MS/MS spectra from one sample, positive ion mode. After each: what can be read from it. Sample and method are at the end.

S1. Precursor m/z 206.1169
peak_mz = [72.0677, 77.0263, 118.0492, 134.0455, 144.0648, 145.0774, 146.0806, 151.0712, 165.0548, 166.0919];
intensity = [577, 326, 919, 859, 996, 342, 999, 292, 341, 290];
No confident match or formula. tR 60 s.

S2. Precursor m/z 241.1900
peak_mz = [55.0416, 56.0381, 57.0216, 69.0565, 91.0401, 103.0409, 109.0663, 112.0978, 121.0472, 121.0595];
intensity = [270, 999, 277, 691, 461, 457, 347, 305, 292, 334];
Ranked ion formulas (unconfirmed): C13H25N2O2+ (48% of fragment height). tR 60 s.

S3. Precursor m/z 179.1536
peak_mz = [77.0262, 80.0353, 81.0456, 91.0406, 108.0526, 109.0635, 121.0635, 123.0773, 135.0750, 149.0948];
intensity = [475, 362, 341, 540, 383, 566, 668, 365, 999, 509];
Best ion formula, uncertain: C11H19N2+. This spectrum alone may not be enough to confirm it. Some main peaks are unassigned, so the spectrum may be mixed. tR 62 s.

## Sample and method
Species named by the depositors: Marine sponges, algae and tunicates
Study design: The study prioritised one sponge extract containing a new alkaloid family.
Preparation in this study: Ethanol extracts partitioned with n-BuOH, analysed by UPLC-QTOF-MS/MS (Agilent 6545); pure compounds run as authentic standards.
Material: marine sponge n-BuOH extract
Extract: n-BuOH partition of EtOH extract
Method: UPLC-QTOF MS/MS, Agilent 6545
Dataset: Marine Specimens Lab
